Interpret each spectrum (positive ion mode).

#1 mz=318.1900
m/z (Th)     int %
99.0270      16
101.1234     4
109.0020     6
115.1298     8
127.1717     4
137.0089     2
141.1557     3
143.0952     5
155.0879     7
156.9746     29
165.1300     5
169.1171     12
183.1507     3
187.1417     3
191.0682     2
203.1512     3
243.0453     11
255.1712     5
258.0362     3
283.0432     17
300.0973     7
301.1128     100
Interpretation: Composition C15H28NO6+; not identified further. A better scan would help confirm this. Much of the strong signal is not assigned to this ion. RT = 2.0 min

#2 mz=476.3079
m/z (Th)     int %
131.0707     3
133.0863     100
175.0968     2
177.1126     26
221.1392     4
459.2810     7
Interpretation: Likely decaethylene glycol, OCCOCCOCCOCCOCCOCCOCCOCCOCCOCCO (C20H42O11, [M+NH4]+). Likely class: Organooxygen compounds. Confidence 0.87. RT = 2.6 min.
Ranked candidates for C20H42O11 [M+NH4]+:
- 0.87 decaethylene glycol, OCCOCCOCCOCCOCCOCCOCCOCCOCCOCCO
- 0.13 none of these

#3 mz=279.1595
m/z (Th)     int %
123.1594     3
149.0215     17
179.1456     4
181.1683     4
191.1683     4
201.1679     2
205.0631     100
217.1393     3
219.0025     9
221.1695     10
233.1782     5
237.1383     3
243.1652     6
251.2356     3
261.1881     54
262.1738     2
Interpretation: Composition C16H23O4+; not identified further. A better scan would help confirm this. Much of the strong signal is not assigned to this ion. RT = 0.5 min

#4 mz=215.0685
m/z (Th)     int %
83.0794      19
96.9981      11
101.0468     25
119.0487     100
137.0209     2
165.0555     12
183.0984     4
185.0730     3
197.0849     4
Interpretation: Best ion formula, uncertain: C11H12NaO3+. A better scan would help confirm this. Confidence 0.71. RT = 2.4 min

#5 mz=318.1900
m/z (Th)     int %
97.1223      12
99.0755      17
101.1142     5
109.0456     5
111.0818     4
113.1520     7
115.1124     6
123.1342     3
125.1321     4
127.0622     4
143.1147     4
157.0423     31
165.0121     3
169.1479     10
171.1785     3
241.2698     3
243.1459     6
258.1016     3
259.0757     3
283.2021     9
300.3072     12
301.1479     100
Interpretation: Composition C15H28NO6+; not identified further. A better scan would help confirm this. Much of the strong signal is not assigned to this ion. RT = 1.2 min

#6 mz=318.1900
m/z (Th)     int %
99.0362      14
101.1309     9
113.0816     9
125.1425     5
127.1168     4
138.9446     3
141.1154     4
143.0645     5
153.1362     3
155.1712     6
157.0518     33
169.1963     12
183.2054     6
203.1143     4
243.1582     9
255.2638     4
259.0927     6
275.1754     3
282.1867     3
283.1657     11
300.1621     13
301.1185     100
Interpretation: Composition C15H28NO6+; not identified further. A better scan would help confirm this. Much of the strong signal is not assigned to this ion. RT = 1.6 min

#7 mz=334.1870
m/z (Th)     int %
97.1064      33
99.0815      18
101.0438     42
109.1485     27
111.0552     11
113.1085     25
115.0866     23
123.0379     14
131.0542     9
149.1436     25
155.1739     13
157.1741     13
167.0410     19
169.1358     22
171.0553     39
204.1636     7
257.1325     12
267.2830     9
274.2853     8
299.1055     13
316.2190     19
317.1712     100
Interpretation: Best ion formula, uncertain: C15H28NO7+. A better scan would help confirm this. Much of the strong signal is not assigned to this ion. RT = 2.0 min

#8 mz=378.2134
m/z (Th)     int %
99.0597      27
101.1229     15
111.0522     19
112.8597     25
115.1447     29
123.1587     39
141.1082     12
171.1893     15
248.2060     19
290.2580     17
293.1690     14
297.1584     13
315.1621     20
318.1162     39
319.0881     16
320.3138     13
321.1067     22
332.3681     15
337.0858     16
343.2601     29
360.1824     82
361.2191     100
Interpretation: Best ion formula, uncertain: C17H32NO8+. A better scan would help confirm this. Much of the strong signal is not assigned to this ion. RT = 2.0 min

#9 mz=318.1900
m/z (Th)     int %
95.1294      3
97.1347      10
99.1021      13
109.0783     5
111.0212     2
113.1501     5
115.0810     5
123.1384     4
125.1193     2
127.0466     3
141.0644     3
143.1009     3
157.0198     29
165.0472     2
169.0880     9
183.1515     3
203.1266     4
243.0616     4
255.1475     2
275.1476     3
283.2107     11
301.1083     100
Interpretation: Composition C15H28NO6+; not identified further. A better scan would help confirm this. Much of the strong signal is not assigned to this ion. RT = 0.4 min

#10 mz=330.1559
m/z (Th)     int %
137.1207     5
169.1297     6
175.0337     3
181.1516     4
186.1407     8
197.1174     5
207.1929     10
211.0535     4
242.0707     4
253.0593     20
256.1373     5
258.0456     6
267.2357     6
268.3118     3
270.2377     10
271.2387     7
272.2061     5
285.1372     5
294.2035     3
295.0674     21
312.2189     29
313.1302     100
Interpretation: Ranked ion formulas (unconfirmed): C19H21N3NaO+ 0.08. Precursor loses NH3 to 313.1302. RT = 2.0 min

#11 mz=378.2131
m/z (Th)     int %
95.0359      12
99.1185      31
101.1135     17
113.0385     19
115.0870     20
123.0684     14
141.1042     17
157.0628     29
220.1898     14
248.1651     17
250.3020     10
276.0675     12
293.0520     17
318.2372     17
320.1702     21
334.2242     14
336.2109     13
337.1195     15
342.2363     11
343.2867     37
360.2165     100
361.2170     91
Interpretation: Best ion formula, uncertain: C17H32NO8+. A better scan would help confirm this. Much of the strong signal is not assigned to this ion. RT = 1.6 min

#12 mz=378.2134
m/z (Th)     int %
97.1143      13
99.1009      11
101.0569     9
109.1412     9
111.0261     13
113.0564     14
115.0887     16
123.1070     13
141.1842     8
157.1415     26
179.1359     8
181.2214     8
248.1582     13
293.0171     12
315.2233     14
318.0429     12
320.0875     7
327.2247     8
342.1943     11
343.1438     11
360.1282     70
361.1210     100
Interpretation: Best ion formula, uncertain: C17H32NO8+. A better scan would help confirm this. Much of the strong signal is not assigned to this ion. RT = 1.1 min

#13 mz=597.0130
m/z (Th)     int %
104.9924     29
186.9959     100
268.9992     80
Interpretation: Reads as salt cluster ion (C14H21O14Na8+). Confidence 0.94. RT = 2.7 min

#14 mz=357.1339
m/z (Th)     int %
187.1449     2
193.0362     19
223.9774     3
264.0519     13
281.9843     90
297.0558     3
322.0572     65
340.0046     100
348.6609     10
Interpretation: Composition C12H25N2O8S+; not identified further. A better scan would help confirm this. Much of the strong signal is not assigned to this ion. RT = 2.5 min

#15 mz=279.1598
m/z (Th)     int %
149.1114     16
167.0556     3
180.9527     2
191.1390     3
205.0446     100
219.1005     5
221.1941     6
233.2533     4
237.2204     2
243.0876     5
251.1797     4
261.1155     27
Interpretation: Composition C16H23O4+; not identified further. A better scan would help confirm this. Much of the strong signal is not assigned to this ion. RT = 2.1 min

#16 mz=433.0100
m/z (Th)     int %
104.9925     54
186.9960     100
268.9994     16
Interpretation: Reads as salt cluster ion (C10H15O10Na6+). Confidence 0.87. RT = 2.7 min

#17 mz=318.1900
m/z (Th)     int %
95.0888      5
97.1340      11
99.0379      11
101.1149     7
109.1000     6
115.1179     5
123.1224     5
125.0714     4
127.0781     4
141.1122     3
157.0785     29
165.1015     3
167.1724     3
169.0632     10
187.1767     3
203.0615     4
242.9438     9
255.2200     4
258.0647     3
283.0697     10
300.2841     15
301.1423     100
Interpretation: Composition C15H28NO6+; not identified further. A better scan would help confirm this. Much of the strong signal is not assigned to this ion. RT = 0.8 min

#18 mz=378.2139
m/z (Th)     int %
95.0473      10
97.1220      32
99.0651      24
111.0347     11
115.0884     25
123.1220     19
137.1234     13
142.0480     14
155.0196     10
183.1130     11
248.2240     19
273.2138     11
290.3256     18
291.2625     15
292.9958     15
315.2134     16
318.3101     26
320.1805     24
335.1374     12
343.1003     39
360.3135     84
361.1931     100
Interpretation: Best ion formula, uncertain: C17H32NO8+. A better scan would help confirm this. Much of the strong signal is not assigned to this ion. RT = 0.8 min

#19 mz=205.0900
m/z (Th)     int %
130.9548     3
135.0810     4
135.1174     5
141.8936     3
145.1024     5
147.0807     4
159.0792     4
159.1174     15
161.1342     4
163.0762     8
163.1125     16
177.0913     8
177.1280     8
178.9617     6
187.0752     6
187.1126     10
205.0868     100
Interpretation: No annotation. RT = 2.1 min

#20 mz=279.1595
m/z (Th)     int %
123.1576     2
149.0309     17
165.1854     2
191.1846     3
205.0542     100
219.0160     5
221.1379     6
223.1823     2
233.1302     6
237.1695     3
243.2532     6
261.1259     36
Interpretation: Composition C16H23O4+; not identified further. A better scan would help confirm this. Much of the strong signal is not assigned to this ion. RT = 1.3 min

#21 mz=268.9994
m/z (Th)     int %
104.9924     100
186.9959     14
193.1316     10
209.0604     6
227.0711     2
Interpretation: Reads as salt cluster ion (C6H9O6Na4+). A better scan would help confirm this. Confidence 0.95. RT = 2.5 min

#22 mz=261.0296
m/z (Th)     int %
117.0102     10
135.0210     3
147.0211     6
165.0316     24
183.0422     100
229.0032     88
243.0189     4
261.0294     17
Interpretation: Reads as metal adduct ion. Confidence 0.72. RT = 2.3 min

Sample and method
Mass spectrometer: LTQ Velos ETD
Run type: pooled QC
Method: LC-MS/MS lipidomics, positive mode
Study: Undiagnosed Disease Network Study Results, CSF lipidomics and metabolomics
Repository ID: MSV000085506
